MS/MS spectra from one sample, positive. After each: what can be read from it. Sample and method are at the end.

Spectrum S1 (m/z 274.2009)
strong (>50%)	95.0492 [C6H7O+]; 121.0650 [C8H9O+]; 153.0913
medium (15-50%)	70.0291 [C3H4NO+]; 70.0654 [C4H8N+]; 72.0812 [C4H10N+]; 84.0812 [C5H10N+]; 86.0965 [C5H12N+]; 91.0545 [C7H7+]; 99.0441 [C5H7O2+]; 101.0599 [C5H9O2+]; 105.0700 [C8H9+]; 109.0648 [C7H9O+]; 129.1018; 151.0756; 155.0820; 179.0708; 186.1492 [C10H20NO2+]; 211.1325 [C12H19O3+]; 221.1176; 232.9280; 250.9395
Interpretation: Ion formula probably C14H28NO4+. Estimated probability 0.59. It comes off at 100 s.

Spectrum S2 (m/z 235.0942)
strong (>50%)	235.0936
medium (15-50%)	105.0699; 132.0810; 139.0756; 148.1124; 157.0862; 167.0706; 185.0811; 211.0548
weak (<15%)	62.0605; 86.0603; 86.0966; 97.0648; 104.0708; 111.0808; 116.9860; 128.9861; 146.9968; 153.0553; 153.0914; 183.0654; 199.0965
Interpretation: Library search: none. No confident formula. Small ions: 157.0862 C8H13O3+, 153.0553 C8H9O3+, 132.0810 C9H10N+, 111.0808 C7H11O+, 105.0699 C8H9+, 104.0708 C4H10NO2+, 86.0966 C5H12N+, 86.0603 C4H8NO+, 62.0605 C2H8NO+. It comes off at 102 s.

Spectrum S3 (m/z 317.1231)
strong (>50%)	102.0915; 194.0575 [C10H10O4+•]
medium (15-50%)	123.1169 [C9H15+]; 185.0810 [C9H13O4+]; 197.0809 [C10H13O4+]; 209.0811 [C11H13O4+]; 263.0914 [C14H15O5+]
weak (<15%)	81.0337 [C5H5O+]; 86.0966; 103.0947; 115.0391 [C5H7O3+]; 165.0549 [C9H9O3+]; 167.0705 [C9H11O3+]; 170.0576; 178.0627 [C10H10O3+•]; 182.0576 [C9H10O4+•]; 221.0813 [C12H13O4+]; 227.0916 [C11H15O5+]; 235.0965 [C13H15O4+]; 251.0914 [C13H15O5+]; 281.1019 [C14H17O6+]; 317.1219 [C14H21O8+ (precursor)]
Interpretation: Ion C14H21O8+, likely [M+H]+ of C14H20O8; structure open. Estimated probability 0.95. It comes off at 103 s.

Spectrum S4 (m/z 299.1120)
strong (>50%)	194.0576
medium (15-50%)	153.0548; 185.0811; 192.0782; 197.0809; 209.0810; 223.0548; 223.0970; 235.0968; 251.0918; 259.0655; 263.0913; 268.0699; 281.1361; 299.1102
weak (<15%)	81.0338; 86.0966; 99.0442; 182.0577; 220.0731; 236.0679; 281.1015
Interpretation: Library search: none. No confident formula. Losses from the precursor: CH5N to 268.0699, 2 H2O to 263.0913, CH2O2 + H2O to 235.0968, C6H10O4 to 153.0548. Small ions: 86.0966 C5H12N+, 81.0338 C5H5O+. It comes off at 104 s.

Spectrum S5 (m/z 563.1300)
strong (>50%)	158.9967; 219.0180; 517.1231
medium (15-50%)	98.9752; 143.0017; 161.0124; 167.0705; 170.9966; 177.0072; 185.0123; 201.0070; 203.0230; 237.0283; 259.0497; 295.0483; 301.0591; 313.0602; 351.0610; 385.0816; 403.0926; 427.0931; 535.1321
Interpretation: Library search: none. Candidate ion formulas, none certain: C19H33O15P2+, score 0.16. Losses from the precursor: CH2O2 to 517.1231. It comes off at 105 s.

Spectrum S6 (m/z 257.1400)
strong (>50%)	133.0649 [C9H9O+]; 137.0598 [C8H9O2+]
medium (15-50%)	84.9599; 105.0700 [C8H9+]; 165.0912 [C10H13O2+]
weak (<15%)	56.9653; 57.0341 [C3H5O+]; 99.0441 [C5H7O2+]; 102.9705; 111.0806 [C7H11O+]; 114.0663; 163.0754 [C10H11O2+]; 175.0756 [C11H11O2+]; 181.0857 [C10H13O3+]; 183.1013 [C10H15O3+]; 203.1068 [C13H15O2+]; 217.0388; 221.1175 [C13H17O3+]; 223.0973 [C12H15O4+]; 235.0491; 239.1270 [C13H19O4+]; 257.1374 [C13H21O5+ (precursor)]
Interpretation: Ion C13H21O5+, likely [M+H]+ of C13H20O5; structure open. Estimated probability 0.78. It comes off at 107 s.
Possible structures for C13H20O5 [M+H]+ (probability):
- 2-[4-(3-Hydroxypropyl)-2-methoxyphenoxy]-1,3-propanediol, COc1cc(CCCO)ccc1OC(CO)CO (25%)
- not listed (75%)

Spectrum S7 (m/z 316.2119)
strong (>50%)	102.0914 [C5H12NO+]
medium (15-50%)	123.1168 [C9H15+]; 316.2117 [C16H30NO5+ (precursor)]
weak (<15%)	62.0605 [C2H8NO+]; 81.0701 [C6H9+]; 115.0390 [C5H7O3+]; 194.0574; 197.0808; 209.0809; 263.0913
Interpretation: Ion C16H30NO5+, likely [M+H]+ of C16H29NO5; structure open. Estimated probability 0.79. It comes off at 107 s.
Possible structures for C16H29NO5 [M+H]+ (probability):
- CC1(C)CC(OC(=O)CCCC(=O)O)CC(C)(C)N1CCO (in silico) (13%)
- COC(=O)CCC(=O)OCCN1C(C)(C)CC(O)CC1(C)C (3%)
- not listed (84%)

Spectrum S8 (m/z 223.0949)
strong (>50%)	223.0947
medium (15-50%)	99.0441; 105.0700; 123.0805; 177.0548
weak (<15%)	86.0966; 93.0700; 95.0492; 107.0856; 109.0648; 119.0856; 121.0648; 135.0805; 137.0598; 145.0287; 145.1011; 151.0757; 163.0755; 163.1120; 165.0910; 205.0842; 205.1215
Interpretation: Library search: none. No confident formula. Losses from the precursor: H2O to 205.0842. Small ions: 145.1011 C11H13+, 119.0856 C9H11+, 107.0856 C8H11+, 105.0700 C8H9+, 93.0700 C7H9+, 86.0966 C5H12N+. Commonly read as 86.0966 (leucine or isoleucine immonium), though other structures fit. It comes off at 108 s.

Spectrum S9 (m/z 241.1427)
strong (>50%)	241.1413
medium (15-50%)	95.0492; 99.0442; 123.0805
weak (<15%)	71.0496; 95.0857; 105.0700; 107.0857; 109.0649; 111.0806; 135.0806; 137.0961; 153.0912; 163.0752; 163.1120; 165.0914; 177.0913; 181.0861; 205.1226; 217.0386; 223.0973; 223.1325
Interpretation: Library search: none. Candidate ion formulas, none certain: C13H21O4+, score 0.87. Top candidate: [M+H]+ of C13H20O4. If C13H21O4+: peaks explained: 223.1325 C13H19O3+, 205.1226 C13H17O2+, 181.0861 C10H13O3+, 177.0913 C11H13O2+, 165.0914 C10H13O2+, 163.1120 C11H15O+, 163.0752 C10H11O2+, 153.0912 C9H13O2+, 137.0961 C9H13O+, 135.0806 C9H11O+, 111.0806 C7H11O+, 109.0649 C7H9O+, 107.0857 C8H11+, 105.0700 C8H9+, 99.0442 C5H7O2+, 95.0857 C7H11+, 95.0492 C6H7O+, 71.0496 C4H7O+. Losses from the precursor: H2O to 223.1325, 2 H2O to 205.1226, C6H10O4 to 95.0857. It comes off at 109 s.

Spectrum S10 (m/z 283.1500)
strong (>50%)	283.1510 [C13H24NaO5+ (precursor)]
medium (15-50%)	114.0663; 265.1412 [C13H22NaO4+]
weak (<15%)	86.0966; 93.0700 [C7H9+]; 95.0493 [C6H7O+]; 95.0857 [C7H11+]; 99.0442 [C5H7O2+]; 107.0856 [C8H11+]; 109.0648 [C7H9O+]; 111.0807 [C7H11O+]; 123.0806; 147.0803 [C10H11O+]; 165.0907 [C10H13O2+]; 187.1118 [C13H15O+]; 189.0914; 205.1227 [C13H17O2+]; 225.1102 [C10H18NaO4+]; 241.0163; 243.0542; 247.1329; 259.0262
Interpretation: Ion formula probably C13H24NaO5+. A better scan would help confirm this. Estimated probability 0.77. It comes off at 112 s.

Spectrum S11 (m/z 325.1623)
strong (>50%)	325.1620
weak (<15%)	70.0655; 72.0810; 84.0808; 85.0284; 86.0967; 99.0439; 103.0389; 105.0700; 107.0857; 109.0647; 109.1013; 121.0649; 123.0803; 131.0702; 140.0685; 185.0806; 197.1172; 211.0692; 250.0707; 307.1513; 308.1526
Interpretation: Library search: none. Candidate ion formulas, none certain: C12H25N2O8+, score 0.10. Losses from the precursor: H2O to 307.1513. Small ions: 109.1013 C8H13+, 107.0857 C8H11+, 105.0700 C8H9+, 103.0389 C4H7O3+, 86.0967 C5H12N+, 85.0284 C4H5O2+, 84.0808 C5H10N+, 72.0810 C4H10N+, 70.0655 C4H8N+. Commonly read as 86.0967 (leucine or isoleucine immonium), 70.0655 (proline immonium), though other structures fit. It comes off at 113 s.

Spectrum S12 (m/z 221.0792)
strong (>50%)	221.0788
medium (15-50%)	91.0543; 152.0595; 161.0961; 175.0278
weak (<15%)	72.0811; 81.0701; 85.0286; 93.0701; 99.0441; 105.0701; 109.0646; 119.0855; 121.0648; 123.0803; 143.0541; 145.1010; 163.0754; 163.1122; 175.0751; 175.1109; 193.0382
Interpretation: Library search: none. No confident formula. Losses from the precursor: CH2O2 to 175.0751. Small ions: 145.1010 C11H13+, 119.0855 C9H11+, 105.0701 C8H9+, 93.0701 C7H9+, 91.0543 C7H7+, 85.0286 C4H5O2+, 81.0701 C6H9+, 72.0811 C4H10N+. Commonly read as 91.0543 (benzyl or tropylium), though other structures fit. It comes off at 113 s.

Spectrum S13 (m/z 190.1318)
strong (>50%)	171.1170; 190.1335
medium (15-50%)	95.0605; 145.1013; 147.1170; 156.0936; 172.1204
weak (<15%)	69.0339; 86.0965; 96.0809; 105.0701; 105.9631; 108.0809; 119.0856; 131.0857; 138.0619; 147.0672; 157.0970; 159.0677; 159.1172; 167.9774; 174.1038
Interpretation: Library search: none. No confident formula. Small ions: 108.0809 C7H10N+, 96.0809 C6H10N+, 95.0605 C5H7N2+, 86.0965 C5H12N+. It comes off at 114 s.

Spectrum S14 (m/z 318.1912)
strong (>50%)	265.1434 [C15H21O4+]
medium (15-50%)	70.0655; 72.0811; 84.0809; 86.0966; 95.0493 [C6H7O+]; 99.0442 [C5H7O2+]; 109.0649 [C7H9O+]; 121.0647 [C8H9O+]; 183.1016 [C10H15O3+]; 205.1213 [C13H17O2+]; 247.1329 [C15H19O3+]; 283.1539 [C15H23O5+]
weak (<15%)	93.0701 [C7H9+]; 105.0700 [C8H9+]; 123.0806; 159.1130; 165.0912 [C10H13O2+]; 167.1070 [C10H15O2+]; 173.1293; 187.1113 [C13H15O+]; 219.1363
Interpretation: Ion formula C15H28NO6+; adduct and structure open. A better scan would help confirm this. Estimated probability 0.93. It comes off at 115 s.

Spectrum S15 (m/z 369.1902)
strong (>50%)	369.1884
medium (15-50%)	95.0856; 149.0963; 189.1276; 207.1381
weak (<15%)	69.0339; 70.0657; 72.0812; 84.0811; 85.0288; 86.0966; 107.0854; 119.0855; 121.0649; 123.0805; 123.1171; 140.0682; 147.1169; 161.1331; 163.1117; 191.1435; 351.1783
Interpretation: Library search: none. No confident formula. Losses from the precursor: C6H10O5 to 207.1381, C6H12O6 to 189.1276. Small ions: 161.1331 C12H17+, 147.1169 C11H15+, 123.1171 C9H15+, 119.0855 C9H11+, 107.0854 C8H11+, 95.0856 C7H11+, 86.0966 C5H12N+, 85.0288 C4H5O2+, 84.0811 C5H10N+, 72.0812 C4H10N+, 70.0657 C4H8N+, 69.0339 C4H5O+. Commonly read as 86.0966 (leucine or isoleucine immonium), 84.0811 (lysine or pipecolate immonium), 70.0657 (proline immonium), though other structures fit. It comes off at 115 s.

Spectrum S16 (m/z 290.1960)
strong (>50%)	70.0655 [C4H8N+]; 86.0965 [C5H12N+]; 99.0442 [C5H7O2+]; 105.0701 [C8H9+]; 121.0649 [C8H9O+]; 139.0390 [C7H7O3+]; 183.1018; 237.1125; 244.1539 [C12H22NO4+]; 255.1229
medium (15-50%)	72.0811 [C4H10N+]; 95.0491 [C6H7O+]; 98.0966 [C6H12N+]; 109.0649 [C7H9O+]; 120.0807 [C8H10N+]; 123.0807; 144.1020 [C7H14NO2+]; 158.1180 [C8H16NO2+]; 167.1069; 195.1015 [C11H15O3+]; 209.1179 [C12H17O3+]; 209.1537 [C13H21O2+]
Interpretation: Ion formula probably C14H28NO5+. A better scan would help confirm this. Estimated probability 0.74. It comes off at 116 s.

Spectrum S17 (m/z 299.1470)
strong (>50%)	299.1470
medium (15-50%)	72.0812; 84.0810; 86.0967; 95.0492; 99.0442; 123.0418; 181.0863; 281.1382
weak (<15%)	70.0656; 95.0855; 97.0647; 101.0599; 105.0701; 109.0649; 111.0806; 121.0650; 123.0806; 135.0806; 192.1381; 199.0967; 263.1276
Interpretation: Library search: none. No confident formula. Small ions: 121.0650 C8H9O+, 105.0701 C8H9+, 101.0599 C5H9O2+, 95.0855 C7H11+, 86.0967 C5H12N+, 84.0810 C5H10N+, 72.0812 C4H10N+, 70.0656 C4H8N+. Commonly read as 86.0967 (leucine or isoleucine immonium), 84.0810 (lysine or pipecolate immonium), 70.0656 (proline immonium), though other structures fit. It comes off at 116 s.

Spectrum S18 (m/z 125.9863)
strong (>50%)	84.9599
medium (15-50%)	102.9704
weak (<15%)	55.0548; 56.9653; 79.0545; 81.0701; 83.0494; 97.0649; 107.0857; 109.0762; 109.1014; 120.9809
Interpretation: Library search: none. No confident formula. It comes off at 117 s.

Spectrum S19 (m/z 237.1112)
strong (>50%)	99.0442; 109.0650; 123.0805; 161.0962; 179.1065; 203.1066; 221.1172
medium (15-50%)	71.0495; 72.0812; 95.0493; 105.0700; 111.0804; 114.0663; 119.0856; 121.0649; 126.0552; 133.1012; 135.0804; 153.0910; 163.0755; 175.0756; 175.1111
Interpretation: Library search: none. No confident formula. Losses from the precursor: C5H8O4 to 105.0700. Small ions: 119.0856 C9H11+, 105.0700 C8H9+, 72.0812 C4H10N+, 71.0495 C4H7O+. It comes off at 118 s.

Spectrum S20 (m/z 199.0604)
strong (>50%)	95.0492 [C6H7O+]; 140.0469 [C7H8O3+•]
medium (15-50%)	93.0700 [C7H9+]; 105.0700; 123.0442 [C7H7O2+]; 135.0806; 155.0706 [C8H11O3+]; 163.0756; 181.0862
weak (<15%)	71.0495 [C4H7O+]; 74.0968; 97.0650 [C6H9O+]; 99.0442 [C5H7O2+]; 107.0856; 111.0806 [C7H11O+]; 121.0650 [C8H9O+]; 121.1013; 123.0806; 139.0755; 153.0913; 163.1119; 181.1215
Interpretation: Tentatively Syringic acid, COc1cc(C(=O)O)cc(OC)c1O or a related isomer (C9H10O5, [M+H]+). Estimated probability 0.53. It comes off at 118 s.
Possible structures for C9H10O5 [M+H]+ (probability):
- Syringic acid, COc1cc(C(=O)O)cc(OC)c1O (22%)
- 3-Hydroxy-4,5-dimethoxybenzoic acid, COc1cc(C(=O)O)cc(O)c1OC (11%)
- not listed (67%)

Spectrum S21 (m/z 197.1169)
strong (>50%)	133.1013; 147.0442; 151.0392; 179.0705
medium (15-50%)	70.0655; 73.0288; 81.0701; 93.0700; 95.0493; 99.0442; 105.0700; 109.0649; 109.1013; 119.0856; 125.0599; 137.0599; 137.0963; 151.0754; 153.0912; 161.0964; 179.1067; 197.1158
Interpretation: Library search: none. No confident formula. Losses from the precursor: H2O to 179.1067, 2 H2O to 161.0964, C2H6O to 151.0754, C2H4O2 to 137.0963. Small ions: 119.0856 C9H11+, 109.1013 C8H13+, 105.0700 C8H9+, 93.0700 C7H9+, 81.0701 C6H9+, 73.0288 C3H5O2+. It comes off at 118 s.

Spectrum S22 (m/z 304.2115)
strong (>50%)	130.0652 [C9H8N+]
medium (15-50%)	130.0507 [C5H8NO3+]; 147.0765
weak (<15%)	72.0812 [C4H10N+]; 86.0966 [C5H12N+]; 99.0443 [C5H7O2+]; 99.0553; 120.0810 [C8H10N+]; 121.0648 [C8H9O+]; 129.0658; 131.0687; 142.0866 [C7H12NO2+]; 144.0807 [C10H10N+]; 158.0604; 159.0589; 159.0920; 175.0869; 188.0703; 223.1331 [C13H19O3+]; 241.1437 [C13H21O4+]; 251.1279; 287.1386
Interpretation: A weak lead: CAR 8:0;O, C15H29NO5, [M+H]+. A better scan would help confirm this. Estimated probability 0.67. It comes off at 119 s.

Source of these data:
Source: Homo sapiens
Acquired on: Q Exactive
Sample: material: vagina; clinical group: healthy; extract: ethanol-water (9:1); method: C18 positive ESI, Q Exactive
Study: Amerindians UrbanizationGradient
Tags: feces, urine, skin, urban
